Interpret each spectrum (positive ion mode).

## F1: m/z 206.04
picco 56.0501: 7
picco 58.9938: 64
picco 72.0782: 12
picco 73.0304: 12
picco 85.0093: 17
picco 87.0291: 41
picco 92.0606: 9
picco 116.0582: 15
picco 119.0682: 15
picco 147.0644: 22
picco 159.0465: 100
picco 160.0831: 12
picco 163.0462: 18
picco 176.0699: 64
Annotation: Reads as siloxane background ion. A better scan would help confirm this. Confidence 0.93. tR 3.2 min.

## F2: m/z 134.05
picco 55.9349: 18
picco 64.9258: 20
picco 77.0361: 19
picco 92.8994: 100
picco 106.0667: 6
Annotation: Reads as inorganic or metal-containing ion. Confidence 0.80. tR 3.2 min.

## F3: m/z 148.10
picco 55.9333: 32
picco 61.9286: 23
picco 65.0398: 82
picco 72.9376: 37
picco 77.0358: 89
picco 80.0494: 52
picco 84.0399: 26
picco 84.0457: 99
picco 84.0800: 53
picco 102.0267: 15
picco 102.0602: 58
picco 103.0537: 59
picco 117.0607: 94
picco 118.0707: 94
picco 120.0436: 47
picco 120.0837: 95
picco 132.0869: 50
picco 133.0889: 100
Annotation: Reads as inorganic or metal-containing ion. A better scan would help confirm this. Confidence 0.78. tR 3.2 min.

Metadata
Source: Mus musculus
Instrument: ABI Sciex 5600 TripleTOF
This injection: treatment: none (chow diet); material: serum; genotype: wild type; chromatography: Reversed phase; ACQUITY UPLC BEH C18 (100 x 2.1mm,1.7um)
Data set: Six tryptophan metabolites in mouse serum
